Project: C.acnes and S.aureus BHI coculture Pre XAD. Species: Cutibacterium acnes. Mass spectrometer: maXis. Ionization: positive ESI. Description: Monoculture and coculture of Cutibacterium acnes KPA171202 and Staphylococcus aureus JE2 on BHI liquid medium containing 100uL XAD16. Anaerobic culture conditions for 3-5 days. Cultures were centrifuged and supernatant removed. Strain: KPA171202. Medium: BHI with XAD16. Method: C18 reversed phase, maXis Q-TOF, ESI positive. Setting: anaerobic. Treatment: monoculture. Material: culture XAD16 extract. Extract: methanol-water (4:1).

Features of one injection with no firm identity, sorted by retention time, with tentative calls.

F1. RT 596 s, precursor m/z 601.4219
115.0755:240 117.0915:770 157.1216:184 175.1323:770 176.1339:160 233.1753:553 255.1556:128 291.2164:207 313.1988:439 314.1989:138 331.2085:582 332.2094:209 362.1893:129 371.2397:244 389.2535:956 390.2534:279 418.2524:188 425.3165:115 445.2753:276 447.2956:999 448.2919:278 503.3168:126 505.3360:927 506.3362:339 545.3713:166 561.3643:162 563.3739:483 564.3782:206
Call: Low-mass fragments fit 117.0915 C6H13O2+, 115.0755 C6H11O2+.

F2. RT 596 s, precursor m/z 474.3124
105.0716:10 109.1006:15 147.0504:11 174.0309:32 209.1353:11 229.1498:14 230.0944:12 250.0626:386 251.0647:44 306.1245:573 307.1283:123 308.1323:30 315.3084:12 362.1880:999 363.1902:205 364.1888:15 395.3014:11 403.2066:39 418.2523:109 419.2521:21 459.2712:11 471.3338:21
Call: Ion formula probably C28H45NO3P+. Likely class: Benzene and substituted derivatives.
Possible structures for C28H44NO3P [M+H]+ (probability): CC(C)(C)c1ccc(OP(N)(=O)Oc2ccc(C(C)(C)C)cc2C(C)(C)C)c(C(C)(C)C)c1 (in silico) (18%); something else (82%)
Annotated peaks: m/z 250.0626 C12H13NO3P+; m/z 306.1245 C16H21NO3P+; m/z 362.1880 C20H29NO3P+

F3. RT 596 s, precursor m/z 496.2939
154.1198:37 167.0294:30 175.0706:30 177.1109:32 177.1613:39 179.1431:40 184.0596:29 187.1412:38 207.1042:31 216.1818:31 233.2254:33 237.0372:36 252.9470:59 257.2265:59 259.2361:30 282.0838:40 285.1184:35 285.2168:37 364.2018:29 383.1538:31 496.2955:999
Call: Ion formula probably C28H44NNaO3P+. Another ion of the same compound would help confirm this.

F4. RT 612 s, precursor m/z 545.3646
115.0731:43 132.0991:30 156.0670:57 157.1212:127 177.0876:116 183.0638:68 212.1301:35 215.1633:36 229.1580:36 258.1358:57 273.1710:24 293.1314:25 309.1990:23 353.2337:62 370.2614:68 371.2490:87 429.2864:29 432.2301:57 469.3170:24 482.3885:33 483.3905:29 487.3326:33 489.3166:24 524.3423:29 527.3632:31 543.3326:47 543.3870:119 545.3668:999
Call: Ion formula probably C27H54NaO9+. Another ion of the same compound would help confirm this.

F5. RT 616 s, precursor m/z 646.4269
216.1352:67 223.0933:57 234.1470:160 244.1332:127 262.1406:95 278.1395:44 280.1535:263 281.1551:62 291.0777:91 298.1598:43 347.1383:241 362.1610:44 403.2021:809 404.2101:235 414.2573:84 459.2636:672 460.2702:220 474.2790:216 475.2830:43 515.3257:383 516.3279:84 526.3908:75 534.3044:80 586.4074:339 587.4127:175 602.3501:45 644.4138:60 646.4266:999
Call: Ion formula probably C35H61NNaO8+. This scan alone may not settle the call.

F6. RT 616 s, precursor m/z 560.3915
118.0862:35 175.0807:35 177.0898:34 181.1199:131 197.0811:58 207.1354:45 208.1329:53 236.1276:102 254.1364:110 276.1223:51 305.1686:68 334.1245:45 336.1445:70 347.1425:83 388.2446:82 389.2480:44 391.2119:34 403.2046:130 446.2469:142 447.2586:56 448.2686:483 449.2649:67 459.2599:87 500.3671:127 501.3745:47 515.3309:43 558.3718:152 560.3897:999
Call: Ion C31H55NNaO6+, likely [M+Na]+ of C31H55NO6; structure open. This scan alone may not settle the call.
Annotated peaks: m/z 118.0862 C5H12NO2+; m/z 181.1199 C9H18NaO2+; m/z 197.0811 C10H13O4+; m/z 207.1354 C11H20NaO2+; m/z 208.1329 C12H18NO2+; m/z 236.1276 C13H18NO3+; m/z 254.1364 C11H21NNaO4+; m/z 276.1223 C15H18NO4+; m/z 388.2446 C21H35NNaO4+; m/z 447.2586 C23H38NNaO6+•; m/z 448.2686 C23H39NNaO6+; m/z 560.3897 precursor

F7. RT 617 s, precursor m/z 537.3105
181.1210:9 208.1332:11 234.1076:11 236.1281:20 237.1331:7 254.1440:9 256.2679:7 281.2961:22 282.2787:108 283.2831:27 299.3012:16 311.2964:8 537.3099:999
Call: Ion formula probably C31H47NaO4P+. Another ion of the same compound would help confirm this.

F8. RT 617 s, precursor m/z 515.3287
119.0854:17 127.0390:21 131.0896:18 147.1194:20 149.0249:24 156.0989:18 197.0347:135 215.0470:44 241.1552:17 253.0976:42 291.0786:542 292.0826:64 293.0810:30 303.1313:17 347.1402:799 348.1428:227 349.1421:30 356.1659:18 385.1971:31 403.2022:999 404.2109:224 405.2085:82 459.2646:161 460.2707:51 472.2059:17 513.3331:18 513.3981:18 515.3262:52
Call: Ion C31H48O4P+, likely [M+H]+ of C31H47O4P; structure open.
Possible structures for C31H47O4P [M+H]+ (probability): CC(=O)CP(=O)(Oc1ccc(C(C)(C)C)cc1C(C)(C)C)Oc1ccc(C(C)(C)C)cc1C(C)(C)C (in silico) (6%); CC(C)(C)c1cc2c(c(C(C)(C)C)c1)OP(=O)(O)Oc1c(cc(C(C)(C)C)cc1C(C)(C)C)CCC2 (6%); something else (88%)
Annotated peaks: m/z 215.0470 C9H12O4P+; m/z 291.0786 C15H16O4P+; m/z 347.1402 C19H24O4P+; m/z 403.2022 C23H32O4P+; m/z 404.2109 C23H33O4P+•; m/z 459.2646 C27H40O4P+; m/z 515.3262 precursor

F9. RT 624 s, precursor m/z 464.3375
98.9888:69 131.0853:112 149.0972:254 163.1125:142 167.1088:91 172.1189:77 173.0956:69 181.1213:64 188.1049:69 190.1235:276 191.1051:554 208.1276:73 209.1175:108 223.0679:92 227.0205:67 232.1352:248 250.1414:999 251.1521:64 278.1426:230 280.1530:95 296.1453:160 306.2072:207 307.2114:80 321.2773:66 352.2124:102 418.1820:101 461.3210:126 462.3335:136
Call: Low-mass fragments fit 172.1189 C6H14N5O+, 131.0853 C10H11+.

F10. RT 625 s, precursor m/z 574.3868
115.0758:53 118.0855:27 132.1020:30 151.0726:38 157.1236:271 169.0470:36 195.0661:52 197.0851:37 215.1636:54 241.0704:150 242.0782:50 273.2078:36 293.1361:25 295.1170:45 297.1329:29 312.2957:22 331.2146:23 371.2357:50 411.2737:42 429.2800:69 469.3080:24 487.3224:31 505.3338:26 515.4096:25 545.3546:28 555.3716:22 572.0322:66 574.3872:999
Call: Low-mass fragments fit 132.1020 C6H14NO2+, 115.0758 C6H11O2+.

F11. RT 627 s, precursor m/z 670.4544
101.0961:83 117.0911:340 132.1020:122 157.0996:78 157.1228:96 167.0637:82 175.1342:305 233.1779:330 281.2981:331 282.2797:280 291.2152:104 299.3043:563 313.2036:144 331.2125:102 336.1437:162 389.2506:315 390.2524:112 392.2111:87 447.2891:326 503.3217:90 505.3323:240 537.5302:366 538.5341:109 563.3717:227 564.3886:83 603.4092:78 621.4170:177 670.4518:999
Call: Low-mass fragments fit 157.1228 C9H17O2+, 132.1020 C6H14NO2+, 117.0911 C6H13O2+, 101.0961 C6H13O+.

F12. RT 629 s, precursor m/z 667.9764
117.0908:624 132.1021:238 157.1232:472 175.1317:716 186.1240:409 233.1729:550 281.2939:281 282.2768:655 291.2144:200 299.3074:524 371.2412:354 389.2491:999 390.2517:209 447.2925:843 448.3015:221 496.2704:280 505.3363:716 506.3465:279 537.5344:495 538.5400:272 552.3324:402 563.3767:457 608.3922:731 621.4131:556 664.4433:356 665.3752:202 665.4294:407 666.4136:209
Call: Low-mass fragments fit 132.1021 C6H14NO2+, 117.0908 C6H13O2+.

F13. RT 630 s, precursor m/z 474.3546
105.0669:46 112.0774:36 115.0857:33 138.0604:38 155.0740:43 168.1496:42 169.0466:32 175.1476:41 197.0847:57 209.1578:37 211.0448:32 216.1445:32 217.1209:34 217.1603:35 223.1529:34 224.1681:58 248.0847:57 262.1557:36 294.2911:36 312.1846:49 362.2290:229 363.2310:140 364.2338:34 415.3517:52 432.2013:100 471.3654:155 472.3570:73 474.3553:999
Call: Neutral losses: C6H12O6 to 294.2911. Low-mass fragments fit 168.1496 C9H18N3+.

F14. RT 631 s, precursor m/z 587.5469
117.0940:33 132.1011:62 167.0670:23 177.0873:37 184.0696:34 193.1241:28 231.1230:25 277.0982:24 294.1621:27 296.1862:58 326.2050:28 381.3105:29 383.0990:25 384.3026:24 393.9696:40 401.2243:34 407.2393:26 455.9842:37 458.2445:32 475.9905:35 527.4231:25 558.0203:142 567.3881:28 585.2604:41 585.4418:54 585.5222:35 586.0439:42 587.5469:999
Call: Ion formula C36H72N2NaO2+; adduct and structure open. Another ion of the same compound would help confirm this.

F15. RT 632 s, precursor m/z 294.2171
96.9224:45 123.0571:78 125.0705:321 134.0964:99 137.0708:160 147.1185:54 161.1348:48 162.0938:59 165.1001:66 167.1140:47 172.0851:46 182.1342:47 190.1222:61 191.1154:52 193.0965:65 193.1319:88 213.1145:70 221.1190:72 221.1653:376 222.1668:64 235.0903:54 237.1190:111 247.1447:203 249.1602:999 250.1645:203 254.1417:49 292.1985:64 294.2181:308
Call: Ion formula probably C16H28N3O2+.
Annotated peaks: m/z 125.0705 C6H9N2O+; m/z 134.0964 C9H12N+; m/z 137.0708 C7H9N2O+; m/z 190.1222 C12H16NO+; m/z 193.0965 C10H13N2O2+; m/z 221.1653 C13H21N2O+; m/z 249.1602 C14H21N2O2+; m/z 294.2181 precursor

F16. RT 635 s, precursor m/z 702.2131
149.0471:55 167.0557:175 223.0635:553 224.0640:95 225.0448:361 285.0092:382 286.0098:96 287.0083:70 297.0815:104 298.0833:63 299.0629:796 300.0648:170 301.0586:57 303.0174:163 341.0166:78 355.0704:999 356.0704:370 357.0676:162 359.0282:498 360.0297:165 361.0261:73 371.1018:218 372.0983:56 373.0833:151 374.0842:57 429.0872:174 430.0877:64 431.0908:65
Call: Reads as siloxane background ion.

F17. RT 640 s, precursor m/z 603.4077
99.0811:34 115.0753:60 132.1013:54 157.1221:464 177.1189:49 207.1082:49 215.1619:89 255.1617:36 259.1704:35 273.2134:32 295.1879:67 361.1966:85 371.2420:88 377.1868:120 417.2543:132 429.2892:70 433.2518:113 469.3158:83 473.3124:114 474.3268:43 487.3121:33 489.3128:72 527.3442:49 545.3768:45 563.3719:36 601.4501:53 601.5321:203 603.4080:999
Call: Ion formula probably C30H60NaO10+. This scan alone may not settle the call.

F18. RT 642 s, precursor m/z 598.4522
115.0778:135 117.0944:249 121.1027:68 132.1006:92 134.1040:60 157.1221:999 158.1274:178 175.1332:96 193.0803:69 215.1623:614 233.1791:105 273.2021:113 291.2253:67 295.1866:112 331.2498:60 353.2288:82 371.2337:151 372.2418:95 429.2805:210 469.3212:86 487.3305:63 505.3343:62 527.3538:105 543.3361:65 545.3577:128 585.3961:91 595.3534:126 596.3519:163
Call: Ion formula probably C30H64NO10+. Another ion of the same compound would help confirm this.

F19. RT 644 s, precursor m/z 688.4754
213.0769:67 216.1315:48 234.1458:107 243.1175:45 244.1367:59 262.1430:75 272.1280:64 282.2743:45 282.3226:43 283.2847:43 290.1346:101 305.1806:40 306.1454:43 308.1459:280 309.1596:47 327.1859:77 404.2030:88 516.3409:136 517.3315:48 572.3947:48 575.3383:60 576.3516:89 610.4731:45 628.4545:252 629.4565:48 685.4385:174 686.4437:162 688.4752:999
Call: Ion formula probably C40H66NO8+. This scan alone may not settle the call.
